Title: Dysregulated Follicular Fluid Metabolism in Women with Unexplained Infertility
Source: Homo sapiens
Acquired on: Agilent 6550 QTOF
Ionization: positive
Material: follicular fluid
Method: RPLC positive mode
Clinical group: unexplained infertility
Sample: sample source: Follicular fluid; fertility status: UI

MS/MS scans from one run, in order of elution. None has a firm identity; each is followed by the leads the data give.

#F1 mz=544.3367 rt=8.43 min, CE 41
104.106	44	C5H14NO+
124.999	20	C2H6O4P+
184.072	100	C5H15NO4P+
185.075	3
Interpretation: Probably LPC 20:4, C28H50NO7P, as [M+H]+. Confidence 0.89.

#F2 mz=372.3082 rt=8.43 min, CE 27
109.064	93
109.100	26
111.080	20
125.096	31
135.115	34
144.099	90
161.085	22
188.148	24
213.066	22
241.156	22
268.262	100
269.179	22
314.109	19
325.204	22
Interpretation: Best ion formula, uncertain: C21H42NO4+. Some main peaks are unassigned, so the spectrum may be mixed.

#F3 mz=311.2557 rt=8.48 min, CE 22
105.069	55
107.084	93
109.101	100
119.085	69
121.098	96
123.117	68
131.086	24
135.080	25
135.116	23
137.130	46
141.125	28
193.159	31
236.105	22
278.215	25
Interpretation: Best ion formula, uncertain: C19H35O3+.

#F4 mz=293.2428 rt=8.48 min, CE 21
105.070	35	C8H9+
107.085	77	C8H11+
109.101	100	C8H13+
119.084	44	C9H11+
121.100	70	C9H13+
123.116	22	C9H15+
131.085	42	C10H11+
135.115	40	C10H15+
137.095	24	C9H13O+
147.117	36
149.130	42
170.094	40
184.110	24
219.210	21
Interpretation: Likely Edetol, CC(O)CN(CCN(CC(C)O)CC(C)O)CC(C)O (C14H32N2O4, [M+H]+). A better scan would help confirm this. Confidence 0.74.
Chance of each structure for C14H32N2O4 [M+H]+: Edetol, CC(O)CN(CCN(CC(C)O)CC(C)O)CC(C)O, p=74%; other, p=26%

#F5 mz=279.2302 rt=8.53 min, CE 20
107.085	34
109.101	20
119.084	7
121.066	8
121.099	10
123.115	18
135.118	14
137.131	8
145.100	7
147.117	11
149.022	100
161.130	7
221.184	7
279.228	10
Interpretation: Best ion formula, uncertain: C18H31O2+. This spectrum alone may not be enough to confirm it. Some main peaks are unassigned, so the spectrum may be mixed.

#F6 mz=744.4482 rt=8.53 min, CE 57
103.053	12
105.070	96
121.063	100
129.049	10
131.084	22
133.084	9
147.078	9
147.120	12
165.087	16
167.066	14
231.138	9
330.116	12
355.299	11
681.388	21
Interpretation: By mass alone: 105.070 C8H9+, 103.053 C8H7+.

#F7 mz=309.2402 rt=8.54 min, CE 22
105.069	40	C8H9+
107.085	53	C8H11+
109.064	28	C7H9O+
109.100	100	C8H13+
119.085	30	C9H11+
121.101	59	C9H13+
123.116	31	C9H15+
133.100	53	C10H13+
137.094	29
137.132	29	C10H17+
147.116	69	C11H15+
149.132	42	C11H17+
161.130	32
277.215	45	C18H29O2+
Interpretation: Best ion formula, uncertain: C19H33O3+. Confidence 0.83.

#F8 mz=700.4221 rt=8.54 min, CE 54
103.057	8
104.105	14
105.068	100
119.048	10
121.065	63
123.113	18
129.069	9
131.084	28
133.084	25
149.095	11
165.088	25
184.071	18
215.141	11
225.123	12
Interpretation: By mass alone: 131.084 C10H11+, 129.069 C10H9+, 121.065 C8H9O+.

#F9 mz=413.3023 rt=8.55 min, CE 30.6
105.068	13
109.064	100	C7H9O+
109.101	16	C8H13+
119.086	15	C9H11+
121.063	30
123.114	20
133.098	12
135.116	25	C10H15+
142.988	12
143.083	14
159.115	17	C12H15+
173.130	14
194.113	12
299.235	12	C21H31O+
Interpretation: Ion C27H41O3+, likely [M+H]+ of C27H40O3; structure open. Class: Steroids and steroid derivatives. A better scan would help confirm this. Confidence 0.85.

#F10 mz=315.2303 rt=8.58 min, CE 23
109.064	100	C7H9O+
109.100	7	C8H13+
110.071	3
121.101	6	C9H13+
123.079	8	C8H11O+
131.083	5
133.102	5
137.094	5
145.100	6	C11H13+
177.126	4	C12H17O+
213.171	4
219.169	3
255.209	4
315.229	9	C21H31O2+ precursor
Interpretation: Tentatively progesterone, CC(=O)C1CCC2C3CCC4=CC(=O)CCC4(C)C3CCC12C (C21H30O2, [M+H]+). Class: Steroids and steroid derivatives. Confidence 0.58.
Chance of each structure for C21H30O2 [M+H]+: progesterone, CC(=O)C1CCC2C3CCC4=CC(=O)CCC4(C)C3CCC12C, p=58%; C=C1CCC(O)CC1=CC=C1CCCC2(C)C(C(C)=O)CCC12, p=8%; CC(=O)C1CCC2C1CCC1(C)C2CCC2=CC(=O)CCC21C, p=7%; CC(C)C12CCC3C(CCC4=CC(=O)CCC43C)C1CCC2=O, p=4%; other, p=23%

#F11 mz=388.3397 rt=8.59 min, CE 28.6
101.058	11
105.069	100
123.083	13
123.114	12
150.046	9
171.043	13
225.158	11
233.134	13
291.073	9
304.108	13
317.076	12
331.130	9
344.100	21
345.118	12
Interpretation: By mass alone: 105.069 C8H9+. Tentative formulas, best first: C22H46NO4+, score 0.13.

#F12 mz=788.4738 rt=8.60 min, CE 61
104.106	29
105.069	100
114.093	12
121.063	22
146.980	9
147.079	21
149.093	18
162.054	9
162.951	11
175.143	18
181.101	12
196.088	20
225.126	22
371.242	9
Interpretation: By mass alone: 105.069 C8H9+, 104.106 C5H14NO+. Often a marker: 104.106 (choline); isomers are possible.

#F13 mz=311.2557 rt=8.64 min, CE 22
107.085	87	C8H11+
108.088	29
109.100	98	C8H13+
119.085	67	C9H11+
121.100	41	C9H13+
123.079	25	C8H11O+
123.115	85	C9H15+
133.100	34	C10H13+
135.117	100	C10H15+
145.104	25
147.116	27	C11H15+
149.132	29	C11H17+
189.161	33
279.226	34
Interpretation: Best ion formula, uncertain: C19H35O3+. Confidence 0.83.

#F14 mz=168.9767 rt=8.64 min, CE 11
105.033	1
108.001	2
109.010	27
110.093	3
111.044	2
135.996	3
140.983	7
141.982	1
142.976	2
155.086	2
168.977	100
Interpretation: Tentative formulas, best first: C7H5OS2+, score 0.92. Under C7H5OS2+: fragment formulas: 109.010 C6H5S+, 105.033 C7H5O+.

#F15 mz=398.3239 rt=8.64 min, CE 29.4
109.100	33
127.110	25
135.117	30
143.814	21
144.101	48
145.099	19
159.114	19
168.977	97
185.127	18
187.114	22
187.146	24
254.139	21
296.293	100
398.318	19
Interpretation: Best ion formula, uncertain: C23H44NO4+.
